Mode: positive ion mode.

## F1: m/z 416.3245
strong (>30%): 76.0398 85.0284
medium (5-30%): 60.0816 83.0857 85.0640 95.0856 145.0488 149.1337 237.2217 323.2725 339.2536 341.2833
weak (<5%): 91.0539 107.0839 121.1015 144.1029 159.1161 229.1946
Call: Fragments with one fitting formula: 95.0856 C7H11+, 85.0284 C4H5O2+, 83.0857 C6H11+.

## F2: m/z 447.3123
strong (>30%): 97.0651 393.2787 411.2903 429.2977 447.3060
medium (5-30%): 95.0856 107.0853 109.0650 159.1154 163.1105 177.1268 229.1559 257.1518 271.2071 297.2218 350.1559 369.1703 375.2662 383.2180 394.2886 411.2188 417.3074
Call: Precursor loses 2 H2O to 411.2903, 3 H2O to 393.2787. Tentative formulas, best first: C27H43O5+ 0.63. Assuming C27H43O5+: peaks explained: 411.2903 C27H39O3+, 393.2787 C27H37O2+, 297.2218 C21H29O+, 177.1268 C12H17O+, 109.0650 C7H9O+, 107.0853 C8H11+, 97.0651 C6H9O+, 95.0856 C7H11+.

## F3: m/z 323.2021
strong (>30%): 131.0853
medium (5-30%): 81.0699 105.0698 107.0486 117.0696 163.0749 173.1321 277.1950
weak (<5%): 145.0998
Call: C22H27O2+; most likely C22H26O2 as [M+H]+. No structure assigned.
Assigned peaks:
277.1950 C21H25+ loss of CH2O2
173.1321 C13H17+
163.0749 C10H11O2+
131.0853 C10H11+
117.0696 C9H9+
107.0486 C7H7O+
105.0698 C8H9+
81.0699 C6H9+

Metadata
Source: Homo sapiens
Acquired on: 6545 Q-TOF LC/MS
Sample metadata: dose: 50 uL injection
Dataset: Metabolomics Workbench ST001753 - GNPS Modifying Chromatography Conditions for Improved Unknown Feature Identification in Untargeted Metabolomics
Keywords: GNPS
